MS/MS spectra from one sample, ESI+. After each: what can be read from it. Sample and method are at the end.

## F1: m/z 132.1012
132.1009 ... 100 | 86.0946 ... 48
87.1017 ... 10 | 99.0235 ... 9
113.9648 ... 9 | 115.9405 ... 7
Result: Tentative composition C6H14NO2+. A better scan would help confirm this. Retention 315 s.

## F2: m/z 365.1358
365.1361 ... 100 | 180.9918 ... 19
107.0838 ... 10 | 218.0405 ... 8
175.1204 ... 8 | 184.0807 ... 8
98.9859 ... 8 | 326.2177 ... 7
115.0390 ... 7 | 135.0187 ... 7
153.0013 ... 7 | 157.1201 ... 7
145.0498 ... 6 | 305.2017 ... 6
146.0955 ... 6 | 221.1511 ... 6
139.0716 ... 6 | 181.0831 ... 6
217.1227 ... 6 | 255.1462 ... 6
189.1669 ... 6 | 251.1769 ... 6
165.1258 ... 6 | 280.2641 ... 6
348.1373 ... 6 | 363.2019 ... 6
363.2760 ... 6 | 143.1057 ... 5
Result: Tentative composition C20H22NaO5+. A better scan would help confirm this. Retention 318 s.

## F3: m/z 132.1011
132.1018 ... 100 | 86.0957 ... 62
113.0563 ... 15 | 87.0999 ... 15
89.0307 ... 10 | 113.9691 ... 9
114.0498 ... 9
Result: Tentative composition C6H14NO2+. A better scan would help confirm this. Confidence 0.89. Retention 325 s.
Fragment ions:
  132.1018 = C6H14NO2+ precursor
  86.0957 = C5H12N+ (CH2O2 lost)
Ranked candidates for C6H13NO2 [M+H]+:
  15% Leucine, CC(C)CC(N)C(=O)O
  3% Isoleucine, CCC(C)C(N)C(=O)O
  82% not listed

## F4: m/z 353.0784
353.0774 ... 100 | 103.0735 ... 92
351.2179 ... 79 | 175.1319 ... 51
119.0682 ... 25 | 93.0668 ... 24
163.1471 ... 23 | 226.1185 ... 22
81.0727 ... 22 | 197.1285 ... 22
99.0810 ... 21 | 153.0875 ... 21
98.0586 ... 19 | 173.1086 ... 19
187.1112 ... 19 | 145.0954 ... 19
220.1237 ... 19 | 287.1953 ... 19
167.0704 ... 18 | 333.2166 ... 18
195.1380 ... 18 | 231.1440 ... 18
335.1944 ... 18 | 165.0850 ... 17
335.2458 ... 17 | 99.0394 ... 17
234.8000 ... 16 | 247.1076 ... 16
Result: Tentatively 8-(3-chlorostyryl)caffeine, Cn1c(=O)c2c(nc(C=Cc3cccc(Cl)c3)n2C)n(C)c1=O or a related isomer (C16H15ClN4O2, [M+Na]+). Retention 326 s.

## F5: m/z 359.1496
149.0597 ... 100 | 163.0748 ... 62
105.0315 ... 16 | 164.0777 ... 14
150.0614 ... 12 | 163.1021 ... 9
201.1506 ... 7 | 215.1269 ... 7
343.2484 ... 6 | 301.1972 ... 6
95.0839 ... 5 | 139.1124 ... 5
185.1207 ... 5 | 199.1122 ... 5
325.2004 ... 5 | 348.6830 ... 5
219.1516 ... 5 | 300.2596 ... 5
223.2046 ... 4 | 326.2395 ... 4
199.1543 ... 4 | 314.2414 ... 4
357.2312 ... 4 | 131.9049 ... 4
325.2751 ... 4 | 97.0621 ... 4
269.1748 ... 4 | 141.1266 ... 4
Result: C20H23O6+; most likely C20H22O6 as [M+H]+. No structure assigned. Confidence 0.80. Retention 333 s.
Fragment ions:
  163.0748 = C10H11O2+ (C10H12O4 lost)
  149.0597 = C9H9O2+
  141.1266 = C9H17O+
Ranked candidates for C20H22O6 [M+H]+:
  18% Triethylene glycol dibenzoate, O=C(OCCOCCOCCOC(=O)c1ccccc1)c1ccccc1
  82% not listed

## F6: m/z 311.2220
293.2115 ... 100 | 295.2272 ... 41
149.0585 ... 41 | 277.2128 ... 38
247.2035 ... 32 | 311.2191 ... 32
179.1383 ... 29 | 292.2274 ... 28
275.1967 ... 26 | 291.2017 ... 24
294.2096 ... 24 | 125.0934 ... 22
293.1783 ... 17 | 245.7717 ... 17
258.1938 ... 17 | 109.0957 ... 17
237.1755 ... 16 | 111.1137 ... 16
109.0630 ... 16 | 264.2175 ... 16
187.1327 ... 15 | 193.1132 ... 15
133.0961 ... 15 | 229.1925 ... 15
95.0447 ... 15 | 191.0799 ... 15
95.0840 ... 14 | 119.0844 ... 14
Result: C18H31O4+; most likely C18H30O4 as [M+H]+. No structure assigned. Some main peaks are unassigned, so the spectrum may be mixed. Retention 347 s.

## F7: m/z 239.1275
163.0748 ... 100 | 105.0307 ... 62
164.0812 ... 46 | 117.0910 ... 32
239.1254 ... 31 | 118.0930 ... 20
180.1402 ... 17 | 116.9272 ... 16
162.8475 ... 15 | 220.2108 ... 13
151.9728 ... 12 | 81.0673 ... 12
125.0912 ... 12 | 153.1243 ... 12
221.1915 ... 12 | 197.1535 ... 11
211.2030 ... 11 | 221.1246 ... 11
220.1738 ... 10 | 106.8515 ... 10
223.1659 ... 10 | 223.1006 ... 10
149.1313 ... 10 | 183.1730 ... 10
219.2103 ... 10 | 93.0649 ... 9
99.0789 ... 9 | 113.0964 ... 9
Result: Composition C13H19O4+; not identified further. Some main peaks are unassigned, so the spectrum may be mixed. Retention 349 s.

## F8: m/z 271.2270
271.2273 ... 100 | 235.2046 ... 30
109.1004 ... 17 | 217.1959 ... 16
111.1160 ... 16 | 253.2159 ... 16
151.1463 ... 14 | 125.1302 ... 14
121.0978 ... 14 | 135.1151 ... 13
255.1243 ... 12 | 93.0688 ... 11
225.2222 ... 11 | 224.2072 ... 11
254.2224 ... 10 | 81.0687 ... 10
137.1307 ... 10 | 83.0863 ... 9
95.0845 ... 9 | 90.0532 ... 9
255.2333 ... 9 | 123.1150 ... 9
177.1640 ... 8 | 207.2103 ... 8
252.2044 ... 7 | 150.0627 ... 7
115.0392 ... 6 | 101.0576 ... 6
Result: Composition C16H31O3+; not identified further. Retention 355 s.

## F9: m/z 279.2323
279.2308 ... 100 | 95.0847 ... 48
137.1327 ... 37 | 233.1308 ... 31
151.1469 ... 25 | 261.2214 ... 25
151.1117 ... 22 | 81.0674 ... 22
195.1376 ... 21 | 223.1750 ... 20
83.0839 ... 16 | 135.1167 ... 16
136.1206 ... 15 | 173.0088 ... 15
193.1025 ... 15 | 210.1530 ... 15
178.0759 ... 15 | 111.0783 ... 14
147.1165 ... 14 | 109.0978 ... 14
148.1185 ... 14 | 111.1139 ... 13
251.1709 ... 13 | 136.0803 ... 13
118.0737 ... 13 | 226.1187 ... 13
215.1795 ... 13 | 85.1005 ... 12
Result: A weak lead: FA 18:2;O, C18H32O3, [M+H-H2O]+. Retention 356 s.

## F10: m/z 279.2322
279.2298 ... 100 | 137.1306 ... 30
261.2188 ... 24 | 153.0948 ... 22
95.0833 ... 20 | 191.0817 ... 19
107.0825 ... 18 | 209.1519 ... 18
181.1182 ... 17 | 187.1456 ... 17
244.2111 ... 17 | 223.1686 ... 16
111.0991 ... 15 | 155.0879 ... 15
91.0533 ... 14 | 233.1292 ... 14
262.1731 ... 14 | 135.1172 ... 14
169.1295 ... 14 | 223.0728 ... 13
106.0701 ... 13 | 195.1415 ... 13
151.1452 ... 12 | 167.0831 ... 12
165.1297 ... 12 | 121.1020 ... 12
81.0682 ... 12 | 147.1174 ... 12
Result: Tentative composition C18H31O2+. Some main peaks are unassigned, so the spectrum may be mixed. Retention 357 s.

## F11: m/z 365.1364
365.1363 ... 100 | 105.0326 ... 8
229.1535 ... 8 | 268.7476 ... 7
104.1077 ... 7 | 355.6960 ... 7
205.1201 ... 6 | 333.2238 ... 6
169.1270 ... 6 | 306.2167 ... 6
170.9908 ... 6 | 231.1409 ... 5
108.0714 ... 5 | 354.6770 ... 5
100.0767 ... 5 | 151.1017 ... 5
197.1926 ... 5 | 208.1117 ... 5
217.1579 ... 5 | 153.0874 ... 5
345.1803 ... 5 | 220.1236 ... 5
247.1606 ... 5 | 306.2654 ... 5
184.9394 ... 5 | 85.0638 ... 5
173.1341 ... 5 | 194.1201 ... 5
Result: Composition C20H22NaO5+; not identified further. Another ion of the same compound would help confirm this. Retention 357 s.

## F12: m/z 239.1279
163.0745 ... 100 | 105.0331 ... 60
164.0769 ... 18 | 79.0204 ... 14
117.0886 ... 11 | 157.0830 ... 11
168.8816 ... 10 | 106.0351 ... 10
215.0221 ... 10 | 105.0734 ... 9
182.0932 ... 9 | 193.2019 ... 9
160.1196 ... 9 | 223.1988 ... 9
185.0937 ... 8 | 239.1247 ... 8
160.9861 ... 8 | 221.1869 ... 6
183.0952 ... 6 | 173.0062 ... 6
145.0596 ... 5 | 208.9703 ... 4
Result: C13H19O4+; most likely C13H18O4 as [M+H]+. No structure assigned. Class: Benzene and substituted derivatives. A better scan would help confirm this. Confidence 0.93. Retention 359 s.
Fragment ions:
  239.1247 = C13H19O4+ precursor
  163.0745 = C10H11O2+ (C3H8O2 lost)
  105.0331 = C7H5O+ (C6H14O3 lost)
Ranked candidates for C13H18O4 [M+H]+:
  17% 1-(2-hydroxypropoxy)propan-2-yl benzoate, CC(O)COCC(C)OC(=O)c1ccccc1
  8% 1-(1-hydroxypropan-2-yloxy)propan-2-yl benzoate, CC(CO)OCC(C)OC(=O)c1ccccc1
  8% 2-(2-hydroxypropoxy)propyl benzoate, CC(O)COC(C)COC(=O)c1ccccc1
  5% 3-(3-hydroxypropoxy)propyl benzoate, O=C(OCCCOCCCO)c1ccccc1
  4% 2-(1-hydroxypropan-2-yloxy)propyl benzoate, CC(CO)OC(C)COC(=O)c1ccccc1
  58% not listed

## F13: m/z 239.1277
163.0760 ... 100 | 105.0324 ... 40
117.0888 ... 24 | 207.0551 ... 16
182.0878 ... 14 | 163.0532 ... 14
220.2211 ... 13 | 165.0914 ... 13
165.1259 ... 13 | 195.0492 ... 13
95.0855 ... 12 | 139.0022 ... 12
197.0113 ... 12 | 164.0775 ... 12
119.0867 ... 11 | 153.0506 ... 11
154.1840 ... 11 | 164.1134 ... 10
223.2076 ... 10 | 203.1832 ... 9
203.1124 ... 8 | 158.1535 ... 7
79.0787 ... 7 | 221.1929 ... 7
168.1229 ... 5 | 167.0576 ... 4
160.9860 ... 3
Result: C13H19O4+; most likely C13H18O4 as [M+H]+. No structure assigned. Retention 364 s.

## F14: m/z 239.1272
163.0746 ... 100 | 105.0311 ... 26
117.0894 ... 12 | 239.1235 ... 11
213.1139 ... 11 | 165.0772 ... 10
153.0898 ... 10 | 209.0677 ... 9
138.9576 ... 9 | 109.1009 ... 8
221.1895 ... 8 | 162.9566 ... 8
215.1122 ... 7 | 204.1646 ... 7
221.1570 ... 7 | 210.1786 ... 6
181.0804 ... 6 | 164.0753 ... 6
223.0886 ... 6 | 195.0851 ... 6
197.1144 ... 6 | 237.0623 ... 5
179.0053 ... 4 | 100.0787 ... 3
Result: C13H19O4+; most likely C13H18O4 as [M+H]+. No structure assigned. Confidence 0.78. Retention 366 s.
Fragment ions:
  163.0746 = C10H11O2+ (C3H8O2 lost)
  153.0898 = C9H13O2+ (C4H6O2 lost)
  109.1009 = C8H13+ (C5H6O4 lost)
Ranked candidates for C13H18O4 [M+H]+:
  27% 1-(2-hydroxypropoxy)propan-2-yl benzoate, CC(O)COCC(C)OC(=O)c1ccccc1
  7% 1-(1-hydroxypropan-2-yloxy)propan-2-yl benzoate, CC(CO)OCC(C)OC(=O)c1ccccc1
  66% not listed

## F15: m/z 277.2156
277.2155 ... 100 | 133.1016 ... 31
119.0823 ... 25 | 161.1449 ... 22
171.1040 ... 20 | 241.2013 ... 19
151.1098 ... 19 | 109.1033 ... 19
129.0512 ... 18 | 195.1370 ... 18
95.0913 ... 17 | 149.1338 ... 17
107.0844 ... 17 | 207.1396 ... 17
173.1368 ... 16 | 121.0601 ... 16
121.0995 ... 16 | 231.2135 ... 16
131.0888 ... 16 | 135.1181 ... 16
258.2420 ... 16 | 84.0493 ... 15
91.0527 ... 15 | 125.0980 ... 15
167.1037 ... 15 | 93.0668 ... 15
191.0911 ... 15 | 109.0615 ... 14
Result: Composition C18H29O2+; not identified further. A better scan would help confirm this. Some main peaks are unassigned, so the spectrum may be mixed. Retention 373 s.

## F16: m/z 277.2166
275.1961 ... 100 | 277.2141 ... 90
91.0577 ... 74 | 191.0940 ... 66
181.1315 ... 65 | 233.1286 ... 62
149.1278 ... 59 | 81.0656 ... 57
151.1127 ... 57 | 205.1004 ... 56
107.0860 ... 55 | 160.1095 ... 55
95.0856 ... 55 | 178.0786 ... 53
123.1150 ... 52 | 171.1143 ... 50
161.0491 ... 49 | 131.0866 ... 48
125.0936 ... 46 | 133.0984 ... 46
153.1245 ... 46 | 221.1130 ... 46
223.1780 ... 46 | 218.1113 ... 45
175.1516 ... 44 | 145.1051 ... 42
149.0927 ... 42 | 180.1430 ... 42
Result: Tentative composition C18H29O2+. Some main peaks are unassigned, so the spectrum may be mixed. Retention 374 s.

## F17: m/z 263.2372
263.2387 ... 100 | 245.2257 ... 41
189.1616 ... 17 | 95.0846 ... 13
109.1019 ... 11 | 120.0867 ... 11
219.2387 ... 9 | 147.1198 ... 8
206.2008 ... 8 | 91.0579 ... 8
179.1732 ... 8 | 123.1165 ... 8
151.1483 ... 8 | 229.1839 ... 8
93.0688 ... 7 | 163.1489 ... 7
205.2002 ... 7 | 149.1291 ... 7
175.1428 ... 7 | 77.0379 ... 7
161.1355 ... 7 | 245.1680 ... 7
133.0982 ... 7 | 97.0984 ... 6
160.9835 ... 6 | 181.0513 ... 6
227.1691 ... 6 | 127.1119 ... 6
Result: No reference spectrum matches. No formula scored well. Mass differences fit H2O to 245.2257. By mass alone: 151.1483 C11H19+, 127.1119 C8H15O+, 123.1165 C9H15+, 95.0846 C7H11+, 93.0688 C7H9+, 77.0379 C6H5+. Retention 375 s.

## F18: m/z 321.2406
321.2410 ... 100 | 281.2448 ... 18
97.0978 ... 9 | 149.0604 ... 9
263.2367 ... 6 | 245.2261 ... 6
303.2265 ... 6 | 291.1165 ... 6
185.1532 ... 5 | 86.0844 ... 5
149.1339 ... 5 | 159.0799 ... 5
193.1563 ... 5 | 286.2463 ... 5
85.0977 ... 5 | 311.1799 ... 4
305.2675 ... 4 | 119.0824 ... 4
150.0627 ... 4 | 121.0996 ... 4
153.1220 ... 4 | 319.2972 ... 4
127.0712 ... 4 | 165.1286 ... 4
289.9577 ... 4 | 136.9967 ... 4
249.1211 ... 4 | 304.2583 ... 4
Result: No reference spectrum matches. No formula scored well. Retention 375 s.

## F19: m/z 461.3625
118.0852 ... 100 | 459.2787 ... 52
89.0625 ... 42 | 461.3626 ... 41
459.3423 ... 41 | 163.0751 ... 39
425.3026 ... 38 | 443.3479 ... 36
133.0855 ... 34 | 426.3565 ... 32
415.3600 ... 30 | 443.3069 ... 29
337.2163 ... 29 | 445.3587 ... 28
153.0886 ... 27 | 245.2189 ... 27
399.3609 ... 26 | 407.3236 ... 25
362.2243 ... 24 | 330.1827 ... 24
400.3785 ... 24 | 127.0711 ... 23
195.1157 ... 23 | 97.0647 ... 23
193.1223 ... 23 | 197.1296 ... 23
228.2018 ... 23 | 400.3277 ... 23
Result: Tentative composition C29H49O4+. Some main peaks are unassigned, so the spectrum may be mixed. Retention 377 s.

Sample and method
Sample origin: Homo sapiens
Mass spectrometer: maXis
Preparation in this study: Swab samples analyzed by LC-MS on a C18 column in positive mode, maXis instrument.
Material: skin swab, eye
Method: C18 column, positive mode, maXis
Project: Surferbiome London
Accession: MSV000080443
